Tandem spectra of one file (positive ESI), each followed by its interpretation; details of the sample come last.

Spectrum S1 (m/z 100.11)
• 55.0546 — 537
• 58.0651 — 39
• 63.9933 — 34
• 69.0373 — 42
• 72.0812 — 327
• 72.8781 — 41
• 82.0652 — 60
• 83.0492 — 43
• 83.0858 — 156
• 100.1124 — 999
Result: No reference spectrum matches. No formula scored well. RT 12.8 min.

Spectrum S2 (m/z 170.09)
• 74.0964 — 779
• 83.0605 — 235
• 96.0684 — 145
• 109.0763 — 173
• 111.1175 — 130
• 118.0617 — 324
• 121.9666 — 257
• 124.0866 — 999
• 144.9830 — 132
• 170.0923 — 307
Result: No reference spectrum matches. No formula scored well. Fragments with one fitting formula: 74.0964 C4H12N+. RT 12.9 min.

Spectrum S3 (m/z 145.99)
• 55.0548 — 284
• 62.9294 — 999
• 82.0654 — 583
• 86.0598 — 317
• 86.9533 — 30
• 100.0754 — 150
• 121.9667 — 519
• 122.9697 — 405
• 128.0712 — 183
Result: Reads as inorganic or metal-containing ion. A better scan would help confirm this. RT 12.9 min.

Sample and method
Organism or sample type: Homo sapiens
Instrument: Q Exactive
Preparation in this study: Urine (5 uL) extracted in chloroform/methanol/water (1:3:1) at 4 C, centrifuged; pHILIC (ZIC-pHILIC) LC, Q Exactive Orbitrap, positive mode Top5/Top10 MS/MS.
This injection: method: pHILIC, Q Exactive, positive mode MS/MS; clinical group: resistant hypertension patients; smoking: ExSmoker; material: urine; extract: chloroform/methanol/water (1:3:1)
Project: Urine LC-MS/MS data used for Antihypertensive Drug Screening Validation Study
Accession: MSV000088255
